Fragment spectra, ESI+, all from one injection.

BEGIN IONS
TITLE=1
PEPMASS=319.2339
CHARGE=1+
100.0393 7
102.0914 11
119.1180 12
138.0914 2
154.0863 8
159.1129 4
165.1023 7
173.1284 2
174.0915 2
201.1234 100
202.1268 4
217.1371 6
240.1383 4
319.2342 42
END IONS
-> C14H31N4O4+; most likely C14H30N4O4 as [M+H]+. No structure assigned. Retention time: 2.3 min.
Candidates for C14H30N4O4 [M+H]+, with the chance of each: 0.15 NCCCCCN(O)C(=O)CCC(=O)NCCCCCNO (in silico); 0.06 NCCCCCN(O)C(=O)CCC(=O)N(O)CCCCCN (in silico); 0.79 not listed
Peaks: 100.0393 = C4H6NO2+; 102.0914 = C5H12NO+; 119.1180 = C5H15N2O+; 154.0863 = C8H12NO2+; 159.1129 = C7H15N2O2+; 165.1023 = C9H13N2O+; 201.1234 = C9H17N2O3+; 319.2342 = C14H31N4O4+ (precursor)

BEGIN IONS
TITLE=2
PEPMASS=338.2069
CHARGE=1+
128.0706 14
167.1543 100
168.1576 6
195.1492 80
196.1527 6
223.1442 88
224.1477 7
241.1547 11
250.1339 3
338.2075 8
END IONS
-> C17H28N3O4+; most likely C17H27N3O4 as [M+H]+. No structure assigned. Retention time: 2.5 min.
Peaks: 128.0706 = C6H10NO2+; 167.1543 = C10H19N2+; 195.1492 = C11H19N2O+; 223.1442 = C12H19N2O2+; 241.1547 = C12H21N2O3+ (C5H7NO lost); 338.2075 = C17H28N3O4+ (precursor)

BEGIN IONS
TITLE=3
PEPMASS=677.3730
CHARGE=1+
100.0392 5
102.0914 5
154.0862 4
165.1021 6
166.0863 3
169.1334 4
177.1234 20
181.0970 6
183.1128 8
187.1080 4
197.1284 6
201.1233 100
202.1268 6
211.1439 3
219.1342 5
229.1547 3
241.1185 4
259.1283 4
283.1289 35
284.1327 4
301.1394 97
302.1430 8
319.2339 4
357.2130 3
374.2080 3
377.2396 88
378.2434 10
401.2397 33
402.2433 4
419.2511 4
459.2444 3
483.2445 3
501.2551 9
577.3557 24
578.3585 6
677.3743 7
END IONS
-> Small ions: 165.1021 C9H13N2O+, 102.0914 C5H12NO+. Formula: undetermined. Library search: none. Retention time: 2.4 min.

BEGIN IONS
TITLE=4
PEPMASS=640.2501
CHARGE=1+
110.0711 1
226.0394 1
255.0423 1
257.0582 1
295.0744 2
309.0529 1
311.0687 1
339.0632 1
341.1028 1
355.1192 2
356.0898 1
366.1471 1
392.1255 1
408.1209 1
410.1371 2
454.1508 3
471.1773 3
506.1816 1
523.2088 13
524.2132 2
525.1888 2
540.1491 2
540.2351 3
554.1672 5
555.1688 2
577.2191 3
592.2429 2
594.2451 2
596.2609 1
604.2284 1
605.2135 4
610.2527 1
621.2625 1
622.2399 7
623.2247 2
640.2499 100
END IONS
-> Losses from the precursor: NH3 to 623.2247, H2O to 622.2399, H2O + NH3 to 605.2135, CH2O2 to 594.2451. Ranked ion formulas (unconfirmed): C32H38N3O11+, score 0.72; C33H42N3O6S2+, score 0.10. If right, neutral C32H37N3O11, [M+H]+. If C32H38N3O11+: fragment formulas: 623.2247 C32H35N2O11+, 622.2399 C32H36N3O10+, 605.2135 C32H33N2O10+, 604.2284 C32H34N3O9+, 596.2609 C31H38N3O9+, 594.2451 C31H36N3O9+, 577.2191 C31H33N2O9+, 554.1672 C28H28NO11+, 540.2351 C28H34N3O8+, 540.1491 C27H26NO11+, 523.2088 C28H31N2O8+, 506.1816 C28H28NO8+, 471.1773 C24H27N2O8+, 454.1508 C24H24NO8+, 341.1028 C19H17O6+, 110.0711 C5H8N3+. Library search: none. Retention time: 2.2 min.

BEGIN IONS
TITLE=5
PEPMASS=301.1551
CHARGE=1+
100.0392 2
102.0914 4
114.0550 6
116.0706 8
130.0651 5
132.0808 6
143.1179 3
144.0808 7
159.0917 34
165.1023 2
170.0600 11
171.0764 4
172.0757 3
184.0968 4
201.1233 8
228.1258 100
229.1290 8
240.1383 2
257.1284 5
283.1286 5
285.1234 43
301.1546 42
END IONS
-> Ion formula probably C17H21N2O3+. Retention time: 2.4 min.
Peaks: 114.0550 = C5H8NO2+; 116.0706 = C5H10NO2+; 130.0651 = C9H8N+; 132.0808 = C9H10N+; 144.0808 = C10H10N+; 159.0917 = C10H11N2+; 170.0600 = C11H8NO+; 201.1233 = C9H17N2O3+; 228.1258 = C14H16N2O+•; 257.1284 = C15H17N2O2+ (C2H4O lost); 285.1234 = C16H17N2O3+ (CH4 lost); 301.1546 = C17H21N2O3+ (precursor)

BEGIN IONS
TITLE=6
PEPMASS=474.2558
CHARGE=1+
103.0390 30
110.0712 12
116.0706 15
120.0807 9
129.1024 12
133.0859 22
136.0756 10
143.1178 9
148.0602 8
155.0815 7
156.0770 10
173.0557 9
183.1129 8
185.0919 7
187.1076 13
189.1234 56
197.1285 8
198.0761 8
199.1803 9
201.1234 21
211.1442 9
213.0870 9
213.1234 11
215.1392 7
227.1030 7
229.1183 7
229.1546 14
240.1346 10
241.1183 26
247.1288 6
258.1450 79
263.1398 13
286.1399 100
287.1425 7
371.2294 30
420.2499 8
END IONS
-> C20H36N5O8+; most likely C20H35N5O8 as [M+H]+. No structure assigned. Retention time: 2.5 min.
Peaks: 103.0390 = C4H7O3+; 110.0712 = C5H8N3+; 116.0706 = C5H10NO2+; 120.0807 = C8H10N+; 129.1024 = C6H13N2O+; 133.0859 = C6H13O3+; 136.0756 = C8H10NO+; 143.1178 = C7H15N2O+; 148.0602 = C5H10NO4+; 155.0815 = C7H11N2O2+; 156.0770 = C6H10N3O2+; 173.0557 = C6H9N2O4+; 183.1129 = C9H15N2O2+; 185.0919 = C8H13N2O3+; 187.1076 = C8H15N2O3+; 189.1234 = C8H17N2O3+; 197.1285 = C10H17N2O2+; 198.0761 = C9H12NO4+; 199.1803 = C11H23N2O+; 201.1234 = C9H17N2O3+; 211.1442 = C11H19N2O2+; 213.0870 = C9H13N2O4+; 213.1234 = C10H17N2O3+; 215.1392 = C10H19N2O3+; 227.1030 = C10H15N2O4+; 229.1183 = C10H17N2O4+; 229.1546 = C11H21N2O3+; 240.1346 = C11H18N3O3+; 241.1183 = C11H17N2O4+; 247.1288 = C10H19N2O5+; 258.1450 = C11H20N3O4+; 263.1398 = C14H19N2O3+; 286.1399 = C12H20N3O5+; 371.2294 = C17H31N4O5+

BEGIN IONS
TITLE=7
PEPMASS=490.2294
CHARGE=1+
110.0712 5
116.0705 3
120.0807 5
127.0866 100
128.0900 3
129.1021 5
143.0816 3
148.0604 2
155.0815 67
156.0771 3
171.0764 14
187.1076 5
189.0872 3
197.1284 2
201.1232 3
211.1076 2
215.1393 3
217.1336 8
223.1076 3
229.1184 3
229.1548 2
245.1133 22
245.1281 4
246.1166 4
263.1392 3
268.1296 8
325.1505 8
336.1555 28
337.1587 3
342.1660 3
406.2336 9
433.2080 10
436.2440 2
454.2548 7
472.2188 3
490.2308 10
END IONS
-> C23H32N5O7+; most likely C23H31N5O7 as [M+H]+. No structure assigned. Class: Polypeptides. Retention time: 2.1 min.
Peaks: 110.0712 = C5H8N3+; 120.0807 = C8H10N+; 127.0866 = C6H11N2O+; 129.1021 = C6H13N2O+; 155.0815 = C7H11N2O2+; 171.0764 = C7H11N2O3+; 187.1076 = C8H15N2O3+; 217.1336 = C13H17N2O+; 245.1133 = C10H17N2O5+; 245.1281 = C14H17N2O2+; 268.1296 = C12H18N3O4+; 325.1505 = C14H21N4O5+; 336.1555 = C16H22N3O5+; 406.2336 = C21H32N3O5+ (C2N2O2 lost); 433.2080 = C21H29N4O6+ (C2H3NO lost); 490.2308 = C23H32N5O7+ (precursor)

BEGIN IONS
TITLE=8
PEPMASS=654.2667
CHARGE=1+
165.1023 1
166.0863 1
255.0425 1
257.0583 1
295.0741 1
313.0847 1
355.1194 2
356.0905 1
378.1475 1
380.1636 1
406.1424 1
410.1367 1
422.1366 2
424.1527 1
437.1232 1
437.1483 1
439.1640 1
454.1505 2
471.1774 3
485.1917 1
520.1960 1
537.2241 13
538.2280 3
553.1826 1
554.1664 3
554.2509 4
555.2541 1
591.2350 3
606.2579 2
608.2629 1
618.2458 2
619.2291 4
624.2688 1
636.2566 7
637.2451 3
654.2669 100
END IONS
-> Losses from the precursor: H2O to 636.2566, H2O + NH3 to 619.2291, 2 H2O to 618.2458, CH2O2 to 608.2629. Small ions: 165.1023 C9H13N2O+. Ranked ion formulas (unconfirmed): C34H36N7O7+, score 0.22. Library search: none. Retention time: 2.1 min.

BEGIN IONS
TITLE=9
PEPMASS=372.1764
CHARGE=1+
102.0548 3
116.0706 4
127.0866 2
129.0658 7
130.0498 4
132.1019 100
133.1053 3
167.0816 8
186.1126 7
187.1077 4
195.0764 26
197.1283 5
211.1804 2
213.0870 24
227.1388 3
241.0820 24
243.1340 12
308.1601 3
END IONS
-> C16H26N3O7+; most likely C16H25N3O7 as [M+H]+. No structure assigned. Retention time: 2.3 min.
Candidates, with the chance of each: 0.05 Glu-Glu-Ile, CCC(C)C(NC(=O)C(CCC(=O)O)NC(=O)C(N)CCC(=O)O)C(=O)O as [M+H-H2O]+; 0.04 Glu-Glu-Leu, CC(C)CC(NC(=O)C(CCC(=O)O)NC(=O)C(N)CCC(=O)O)C(=O)O as [M+H-H2O]+; 0.04 CCC(C)C(NC(=O)C(CCC(=O)O)NC(=O)C1CCC(=O)N1)C(=O)O as [M+H]+ (in silico); 0.87 not listed
Peaks: 116.0706 = C5H10NO2+; 129.0658 = C5H9N2O2+; 130.0498 = C5H8NO3+; 132.1019 = C6H14NO2+; 167.0816 = C8H11N2O2+; 186.1126 = C9H16NO3+; 195.0764 = C9H11N2O3+; 197.1283 = C10H17N2O2+; 213.0870 = C9H13N2O4+; 241.0820 = C10H13N2O5+; 243.1340 = C11H19N2O4+

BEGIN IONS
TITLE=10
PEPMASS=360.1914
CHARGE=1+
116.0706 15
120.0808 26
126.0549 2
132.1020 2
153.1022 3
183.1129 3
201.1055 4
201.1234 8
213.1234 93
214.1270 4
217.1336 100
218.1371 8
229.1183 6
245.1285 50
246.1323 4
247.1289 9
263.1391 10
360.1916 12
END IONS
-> Likely Phe-Pro-Pro, NC(Cc1ccccc1)C(=O)N1CCCC1C(=O)N1CCCC1C(=O)O or a close isomer (C19H25N3O4, [M+H]+). Class: Polypeptides. Retention time: 2.5 min.
Candidates for C19H25N3O4 [M+H]+, with the chance of each: 0.73 Phe-Pro-Pro, NC(Cc1ccccc1)C(=O)N1CCCC1C(=O)N1CCCC1C(=O)O; 0.27 not listed
Peaks: 116.0706 = C5H10NO2+; 120.0808 = C8H10N+; 201.1234 = C9H17N2O3+; 213.1234 = C10H17N2O3+; 217.1336 = C13H17N2O+; 229.1183 = C10H17N2O4+; 245.1285 = C14H17N2O2+; 263.1391 = C14H19N2O3+ (C5H7NO lost); 360.1916 = C19H26N3O4+ (precursor)

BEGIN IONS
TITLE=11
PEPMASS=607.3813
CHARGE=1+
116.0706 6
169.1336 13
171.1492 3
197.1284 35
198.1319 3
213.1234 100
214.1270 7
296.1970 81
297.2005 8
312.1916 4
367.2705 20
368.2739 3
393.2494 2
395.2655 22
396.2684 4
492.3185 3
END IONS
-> Tentatively CC(C)C(NC(=O)C1CCCN1)C(=O)NC(C(=O)NC(C(=O)N1CCCC1C(=O)N1CCCC1C(=O)O)C(C)C)C(C)C or a related isomer (C30H50N6O7, [M+H]+). Retention time: 2.5 min.
Candidates for C30H50N6O7 [M+H]+, with the chance of each: 0.65 CC(C)C(NC(=O)C1CCCN1)C(=O)NC(C(=O)NC(C(=O)N1CCCC1C(=O)N1CCCC1C(=O)O)C(C)C)C(C)C; 0.04 CC(C)C(N)C(=O)N1CCCC1C(=O)NC(C(=O)NC(C(=O)N1CCCC1C(=O)N1CCCC1C(=O)O)C(C)C)C(C)C (in silico); 0.31 not listed
Peaks: 116.0706 = C5H10NO2+; 169.1336 = C9H17N2O+; 197.1284 = C10H17N2O2+; 213.1234 = C10H17N2O3+; 296.1970 = C15H26N3O3+; 367.2705 = C19H35N4O3+; 395.2655 = C20H35N4O4+

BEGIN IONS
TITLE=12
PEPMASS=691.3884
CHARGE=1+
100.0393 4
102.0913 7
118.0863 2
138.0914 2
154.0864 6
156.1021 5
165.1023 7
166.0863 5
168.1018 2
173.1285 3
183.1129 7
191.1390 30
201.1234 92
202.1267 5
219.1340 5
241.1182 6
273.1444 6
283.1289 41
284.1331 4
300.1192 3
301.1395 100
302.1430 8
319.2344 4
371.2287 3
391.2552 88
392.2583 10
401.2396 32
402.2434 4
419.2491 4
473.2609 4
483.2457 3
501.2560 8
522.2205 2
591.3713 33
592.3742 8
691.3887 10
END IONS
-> Ion formula probably C30H55N6O12+. This scan alone may not settle the call. Retention time: 2.5 min.
Peaks: 102.0913 = C5H12NO+; 154.0864 = C8H12NO2+; 156.1021 = C8H14NO2+; 165.1023 = C9H13N2O+; 166.0863 = C9H12NO2+; 183.1129 = C9H15N2O2+; 191.1390 = C8H19N2O3+; 201.1234 = C9H17N2O3+; 219.1340 = C9H19N2O4+; 241.1182 = C11H17N2O4+; 273.1444 = C12H21N2O5+; 283.1289 = C13H19N2O5+; 301.1395 = C13H21N2O6+; 319.2344 = C14H31N4O4+; 391.2552 = C17H35N4O6+; 501.2560 = C22H37N4O9+; 591.3713 = C26H51N6O9+; 691.3887 = C30H55N6O12+ (precursor)

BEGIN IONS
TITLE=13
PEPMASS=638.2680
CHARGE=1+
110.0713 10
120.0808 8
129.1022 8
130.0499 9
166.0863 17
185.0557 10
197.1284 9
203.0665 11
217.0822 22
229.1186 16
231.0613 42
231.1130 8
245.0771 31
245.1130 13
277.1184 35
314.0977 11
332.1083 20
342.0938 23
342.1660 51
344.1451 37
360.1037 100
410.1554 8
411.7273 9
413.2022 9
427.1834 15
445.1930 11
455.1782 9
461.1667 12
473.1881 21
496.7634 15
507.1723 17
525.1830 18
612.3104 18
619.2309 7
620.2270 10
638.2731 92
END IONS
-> Small ions: 130.0499 C5H8NO3+, 129.1022 C6H13N2O+, 120.0808 C8H10N+, 110.0713 C5H8N3+. Formula: undetermined. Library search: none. Retention time: 2.4 min.

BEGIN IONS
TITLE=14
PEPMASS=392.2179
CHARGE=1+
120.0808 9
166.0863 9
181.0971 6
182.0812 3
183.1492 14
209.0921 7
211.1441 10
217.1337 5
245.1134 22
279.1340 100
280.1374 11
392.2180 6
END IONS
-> Tentatively Ile-Pro-Tyr, CCC(C)C(N)C(=O)N1CCCC1C(=O)NC(Cc1ccc(O)cc1)C(=O)O or a related isomer (C20H29N3O5, [M+H]+). Class: Carboxylic acids and derivatives. Retention time: 2.1 min.
Candidates for C20H29N3O5 [M+H]+, with the chance of each: 0.16 Ile-Pro-Tyr, CCC(C)C(N)C(=O)N1CCCC1C(=O)NC(Cc1ccc(O)cc1)C(=O)O; 0.11 Leu-Pro-Tyr, CC(C)CC(N)C(=O)N1CCCC1C(=O)NC(Cc1ccc(O)cc1)C(=O)O; 0.73 not listed
Peaks: 120.0808 = C8H10N+; 166.0863 = C9H12NO2+; 181.0971 = C9H13N2O2+; 183.1492 = C10H19N2O+; 209.0921 = C10H13N2O3+; 211.1441 = C11H19N2O2+; 217.1337 = C13H17N2O+; 245.1134 = C10H17N2O5+; 279.1340 = C14H19N2O4+; 392.2180 = C20H30N3O5+ (precursor)

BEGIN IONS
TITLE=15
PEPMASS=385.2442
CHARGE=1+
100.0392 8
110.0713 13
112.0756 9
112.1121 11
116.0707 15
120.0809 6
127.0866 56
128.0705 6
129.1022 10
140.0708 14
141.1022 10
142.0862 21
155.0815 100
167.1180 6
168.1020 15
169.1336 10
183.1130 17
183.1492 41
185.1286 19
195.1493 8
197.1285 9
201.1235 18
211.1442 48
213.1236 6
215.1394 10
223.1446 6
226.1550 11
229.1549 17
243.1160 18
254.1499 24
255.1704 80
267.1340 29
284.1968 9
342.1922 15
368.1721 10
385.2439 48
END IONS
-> C18H33N4O5+; most likely C18H32N4O5 as [M+H]+. No structure assigned. Retention time: 2.2 min.
Peaks: 100.0392 = C4H6NO2+; 110.0713 = C5H8N3+; 112.0756 = C6H10NO+; 112.1121 = C7H14N+; 116.0707 = C5H10NO2+; 120.0809 = C8H10N+; 127.0866 = C6H11N2O+; 128.0705 = C6H10NO2+; 129.1022 = C6H13N2O+; 140.0708 = C7H10NO2+; 141.1022 = C7H13N2O+; 142.0862 = C7H12NO2+; 155.0815 = C7H11N2O2+; 167.1180 = C9H15N2O+; 168.1020 = C9H14NO2+; 169.1336 = C9H17N2O+; 183.1130 = C9H15N2O2+; 183.1492 = C10H19N2O+; 185.1286 = C9H17N2O2+; 195.1493 = C11H19N2O+; 197.1285 = C10H17N2O2+; 201.1235 = C9H17N2O3+; 211.1442 = C11H19N2O2+; 213.1236 = C10H17N2O3+; 215.1394 = C10H19N2O3+; 223.1446 = C12H19N2O2+; 226.1550 = C11H20N3O2+; 229.1549 = C11H21N2O3+; 254.1499 = C12H20N3O3+; 255.1704 = C13H23N2O3+; 267.1340 = C13H19N2O4+; 284.1968 = C14H26N3O3+; 385.2439 = C18H33N4O5+ (precursor)

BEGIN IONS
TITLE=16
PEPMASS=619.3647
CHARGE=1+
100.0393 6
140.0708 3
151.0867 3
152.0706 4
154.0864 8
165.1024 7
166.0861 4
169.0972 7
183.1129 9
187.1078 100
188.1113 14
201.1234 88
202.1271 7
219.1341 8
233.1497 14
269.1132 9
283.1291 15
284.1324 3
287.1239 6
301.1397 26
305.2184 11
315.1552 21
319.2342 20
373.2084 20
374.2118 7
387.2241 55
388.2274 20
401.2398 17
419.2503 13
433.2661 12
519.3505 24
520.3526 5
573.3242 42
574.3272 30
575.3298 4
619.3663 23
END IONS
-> C27H51N6O10+; most likely C27H50N6O10 as [M+H]+. No structure assigned. Class: Fatty Acyls. This scan alone may not settle the call. Retention time: 2.5 min.
Candidates for C27H50N6O10 [M+H]+, with the chance of each: 0.25 Desferrioxamine G1, NCCCCCN(O)C(=O)CCC(O)=NCCCCCN(O)C(=O)CCC(O)=NCCCCCN(O)C(=O)CCC(=O)O; 0.75 not listed
Peaks: 100.0393 = C4H6NO2+; 152.0706 = C8H10NO2+; 154.0864 = C8H12NO2+; 165.1024 = C9H13N2O+; 169.0972 = C8H13N2O2+; 183.1129 = C9H15N2O2+; 187.1078 = C8H15N2O3+; 201.1234 = C9H17N2O3+; 219.1341 = C9H19N2O4+; 233.1497 = C10H21N2O4+; 269.1132 = C12H17N2O5+; 287.1239 = C12H19N2O6+; 305.2184 = C13H29N4O4+; 319.2342 = C14H31N4O4+; 373.2084 = C16H29N4O6+; 387.2241 = C17H31N4O6+; 401.2398 = C18H33N4O6+; 419.2503 = C18H35N4O7+; 433.2661 = C19H37N4O7+; 519.3505 = C23H47N6O7+; 573.3242 = C25H45N6O9+ (C2H6O lost); 619.3663 = C27H51N6O10+ (precursor)

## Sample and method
Source: Streptomyces sp. CF124
Instrument: Q Exactive
Material: culture supernatant
Medium: R2A
Method: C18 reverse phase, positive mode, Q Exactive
Extract: methanol-water (1:1)
Strain: Streptomyces sp. CF124
Title: Populus trees 153 microbial isolates
Tags: Populus tree, Plant-microbiome
